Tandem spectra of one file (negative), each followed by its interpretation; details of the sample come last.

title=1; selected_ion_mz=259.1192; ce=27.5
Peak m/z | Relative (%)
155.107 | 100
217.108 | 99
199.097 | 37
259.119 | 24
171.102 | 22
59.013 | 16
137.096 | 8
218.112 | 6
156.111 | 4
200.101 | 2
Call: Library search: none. No formula scored well. Precursor loses C2H2O to 217.108, C2H4O2 to 199.097.

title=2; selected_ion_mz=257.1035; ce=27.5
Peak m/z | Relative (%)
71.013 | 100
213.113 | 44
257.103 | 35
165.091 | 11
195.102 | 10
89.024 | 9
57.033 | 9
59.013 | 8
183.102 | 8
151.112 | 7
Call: Ion C12H17O6-, likely [M-H]- of C12H18O6; structure open.

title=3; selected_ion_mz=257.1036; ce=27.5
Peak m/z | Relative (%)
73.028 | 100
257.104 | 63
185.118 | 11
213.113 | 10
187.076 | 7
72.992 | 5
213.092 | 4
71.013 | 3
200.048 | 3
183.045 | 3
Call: Ion C12H17O6-, likely [M-H]- of C12H18O6; structure open.

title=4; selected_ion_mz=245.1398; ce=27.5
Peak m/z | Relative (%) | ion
245.140 | 100 | C12H21O5- (precursor)
227.129 | 42 | C12H19O4- loss of H2O
183.139 | 16 | C11H19O2- loss of CH2O3
165.128 | 14 | C11H17O- loss of CH4O4
209.118 | 10 | C12H17O3- loss of 2 H2O
201.149 | 9 | C11H21O3- loss of CO2
228.132 | 4 | 
59.013 | 2 | 
111.081 | 2 | 
57.033 | 1 | 
Call: Ion formula probably C12H21O5-. The call may need more than this one scan. Estimated probability 0.58.
Chance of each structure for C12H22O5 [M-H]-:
35% 3-hydroxydodecanedioic acid, O=C(O)CCCCCCCCC(O)CC(=O)O
65% something else

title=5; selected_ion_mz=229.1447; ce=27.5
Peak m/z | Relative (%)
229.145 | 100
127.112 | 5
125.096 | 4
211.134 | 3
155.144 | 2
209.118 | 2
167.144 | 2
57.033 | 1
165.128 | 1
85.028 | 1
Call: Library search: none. No formula scored well. Precursor loses H2O to 211.134, CH2O2 + H2O to 165.128, C2H2O3 to 155.144.

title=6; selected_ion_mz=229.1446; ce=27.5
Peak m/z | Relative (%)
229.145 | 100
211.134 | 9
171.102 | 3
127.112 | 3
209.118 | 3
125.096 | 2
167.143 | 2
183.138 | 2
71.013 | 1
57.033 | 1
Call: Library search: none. No formula scored well. Precursor loses H2O to 211.134, CH2O2 to 183.138.

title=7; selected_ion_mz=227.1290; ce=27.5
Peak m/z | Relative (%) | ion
209.118 | 100 | C12H17O3- loss of H2O
210.121 | 10 | 
83.049 | 6 | 
163.112 | 5 | C11H15O- loss of CH2O2 + H2O
84.021 | 4 | 
227.129 | 4 | C12H19O4- (precursor)
165.128 | 4 | 
81.034 | 2 | 
80.026 | 2 | 
191.107 | 1 | 
Call: Ion formula probably C12H19O4-. The call may need more than this one scan. Estimated probability 0.84.

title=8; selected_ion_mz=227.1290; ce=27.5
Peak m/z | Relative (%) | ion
209.118 | 100 | C12H17O3- loss of H2O
210.122 | 11 | 
83.049 | 4 | 
227.129 | 4 | C12H19O4- (precursor)
163.112 | 3 | 
165.128 | 2 | 
84.021 | 2 | 
81.033 | 1 | 
191.107 | 1 | 
Call: Ion formula probably C12H19O4-. The call may need more than this one scan. Estimated probability 0.84.

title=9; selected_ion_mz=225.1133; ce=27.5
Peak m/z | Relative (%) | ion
225.113 | 100 | C12H17O4- (precursor)
207.102 | 70 | C12H15O3- loss of H2O
181.123 | 24 | C11H17O2- loss of CO2
109.065 | 17 | 
163.112 | 17 | C11H15O- loss of CH2O3
97.028 | 8 | 
208.106 | 7 | 
59.013 | 4 | 
142.026 | 4 | 
110.036 | 4 | 
Call: Ion formula probably C12H17O4-. The call may need more than this one scan. Estimated probability 0.76.

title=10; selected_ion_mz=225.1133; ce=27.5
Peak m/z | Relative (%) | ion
207.102 | 100 | C12H15O3- loss of H2O
225.113 | 70 | C12H17O4- (precursor)
109.065 | 64 | 
163.112 | 39 | C11H15O- loss of CH2O3
181.123 | 17 | C11H17O2- loss of CO2
59.013 | 17 | 
97.028 | 12 | 
208.106 | 11 | 
135.081 | 8 | 
81.034 | 6 | 
Call: Ion formula probably C12H17O4-. The call may need more than this one scan. Estimated probability 0.76.

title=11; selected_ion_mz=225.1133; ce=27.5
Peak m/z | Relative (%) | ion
207.103 | 100 | C12H15O3- loss of H2O
225.113 | 80 | C12H17O4- (precursor)
109.065 | 62 | 
163.112 | 36 | C11H15O- loss of CH2O3
59.013 | 14 | 
181.123 | 14 | C11H17O2- loss of CO2
97.028 | 10 | 
208.106 | 9 | 
135.081 | 7 | C9H11O- loss of C3H6O3
81.034 | 6 | 
Call: Ion formula probably C12H17O4-. The call may need more than this one scan. Estimated probability 0.76.

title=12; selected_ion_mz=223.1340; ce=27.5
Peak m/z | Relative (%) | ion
223.134 | 100 | C13H19O3- (precursor)
195.139 | 22 | C12H19O2- loss of CO
205.123 | 20 | C13H17O2- loss of H2O
179.144 | 9 | C12H19O- loss of CO2
167.108 | 8 | C10H15O2- loss of C3H4O
59.013 | 7 | 
69.033 | 6 | 
179.108 | 3 | C11H15O2- loss of C2H4O
206.126 | 2 | 
196.142 | 2 | 
Call: Ion formula probably C13H19O3-. The call may need more than this one scan. Estimated probability 0.84.

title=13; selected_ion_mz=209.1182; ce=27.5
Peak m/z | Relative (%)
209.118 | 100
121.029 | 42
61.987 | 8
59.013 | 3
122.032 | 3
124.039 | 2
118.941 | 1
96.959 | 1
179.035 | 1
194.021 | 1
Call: Ion formula probably C12H17O3-. The call may need more than this one scan.

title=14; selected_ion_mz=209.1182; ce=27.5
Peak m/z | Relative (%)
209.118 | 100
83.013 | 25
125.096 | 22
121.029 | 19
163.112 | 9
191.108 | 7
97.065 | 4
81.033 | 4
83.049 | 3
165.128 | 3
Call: Ion formula probably C12H17O3-. The call may need more than this one scan.

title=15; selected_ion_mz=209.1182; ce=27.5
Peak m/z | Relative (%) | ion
209.118 | 100 | C12H17O3- (precursor)
191.108 | 30 | C12H15O2- loss of H2O
181.123 | 24 | C11H17O2- loss of CO
69.033 | 22 | 
165.128 | 19 | C11H17O- loss of CO2
59.013 | 10 | 
121.029 | 9 | 
153.092 | 6 | C9H13O2- loss of C3H4O
111.081 | 5 | 
165.092 | 4 | C10H13O2- loss of C2H4O
Call: Ion formula probably C12H17O3-. The call may need more than this one scan. Estimated probability 0.84.

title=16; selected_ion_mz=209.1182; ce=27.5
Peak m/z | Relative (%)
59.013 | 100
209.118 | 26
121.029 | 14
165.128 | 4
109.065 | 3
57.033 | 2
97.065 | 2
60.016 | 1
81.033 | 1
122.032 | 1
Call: Ion formula probably C12H17O3-. The call may need more than this one scan.

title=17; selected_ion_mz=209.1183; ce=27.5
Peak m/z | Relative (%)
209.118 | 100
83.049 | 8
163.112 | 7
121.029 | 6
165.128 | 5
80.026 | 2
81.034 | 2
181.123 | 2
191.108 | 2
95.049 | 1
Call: Ion formula probably C12H17O3-. The call may need more than this one scan.

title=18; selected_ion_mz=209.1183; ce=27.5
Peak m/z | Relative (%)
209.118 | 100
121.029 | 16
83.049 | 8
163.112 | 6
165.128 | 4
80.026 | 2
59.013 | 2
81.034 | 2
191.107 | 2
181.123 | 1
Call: Ion formula probably C12H17O3-. The call may need more than this one scan.

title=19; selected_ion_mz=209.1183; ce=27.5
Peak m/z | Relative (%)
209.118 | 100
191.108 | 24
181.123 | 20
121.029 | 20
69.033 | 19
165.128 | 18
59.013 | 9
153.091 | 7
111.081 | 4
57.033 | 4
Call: Ion formula probably C12H17O3-. The call may need more than this one scan.

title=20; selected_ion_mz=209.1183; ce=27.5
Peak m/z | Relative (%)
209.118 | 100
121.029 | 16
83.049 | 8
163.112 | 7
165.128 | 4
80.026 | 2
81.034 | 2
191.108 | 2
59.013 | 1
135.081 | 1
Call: Ion formula probably C12H17O3-. The call may need more than this one scan.

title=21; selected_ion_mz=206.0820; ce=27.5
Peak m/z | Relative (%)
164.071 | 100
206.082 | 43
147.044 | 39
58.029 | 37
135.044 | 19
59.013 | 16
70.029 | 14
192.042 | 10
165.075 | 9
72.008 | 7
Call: Ion formula probably C11H12NO3-. The call may need more than this one scan.

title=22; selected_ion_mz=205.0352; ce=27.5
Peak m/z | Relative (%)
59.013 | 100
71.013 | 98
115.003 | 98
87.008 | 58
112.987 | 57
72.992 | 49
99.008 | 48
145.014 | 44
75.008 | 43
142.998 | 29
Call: Ion formula probably C7H9O7-. The call may need more than this one scan.

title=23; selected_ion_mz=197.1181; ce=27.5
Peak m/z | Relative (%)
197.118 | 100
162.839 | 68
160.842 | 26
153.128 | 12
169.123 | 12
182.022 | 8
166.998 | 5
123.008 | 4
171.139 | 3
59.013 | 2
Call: Ion formula probably C11H17O3-. The call may need more than this one scan.

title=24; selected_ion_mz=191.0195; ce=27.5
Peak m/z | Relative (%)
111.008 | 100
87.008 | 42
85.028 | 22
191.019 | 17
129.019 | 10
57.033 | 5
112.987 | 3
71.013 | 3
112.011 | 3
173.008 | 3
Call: Ion formula probably C6H7O7-. The call may need more than this one scan.

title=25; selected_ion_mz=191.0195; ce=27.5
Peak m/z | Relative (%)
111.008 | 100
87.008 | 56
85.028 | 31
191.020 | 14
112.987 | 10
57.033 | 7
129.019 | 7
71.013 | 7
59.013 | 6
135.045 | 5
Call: Ion formula probably C6H7O7-. The call may need more than this one scan.

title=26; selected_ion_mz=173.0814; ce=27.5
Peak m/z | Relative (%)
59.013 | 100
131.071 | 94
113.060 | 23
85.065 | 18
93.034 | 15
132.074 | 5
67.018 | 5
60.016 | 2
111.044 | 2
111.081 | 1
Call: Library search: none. No formula scored well. Precursor loses C2H2O to 131.071, C2H4O2 to 113.060.

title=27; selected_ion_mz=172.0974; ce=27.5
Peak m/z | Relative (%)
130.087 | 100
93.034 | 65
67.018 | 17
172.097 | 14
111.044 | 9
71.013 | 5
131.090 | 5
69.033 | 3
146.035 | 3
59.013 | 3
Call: Ion formula probably C8H14NO3-. The call may need more than this one scan.

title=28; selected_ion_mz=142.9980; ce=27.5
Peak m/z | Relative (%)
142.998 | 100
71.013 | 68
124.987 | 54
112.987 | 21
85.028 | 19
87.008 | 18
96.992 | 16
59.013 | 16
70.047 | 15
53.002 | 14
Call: Ion formula probably C5H3O5-. The call may need more than this one scan.

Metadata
Study organism: Causonis japonica
Instrument: Q Exactive
Dataset: Reference metabolome of Causonis japonica, several tissues, redundant spectra removed
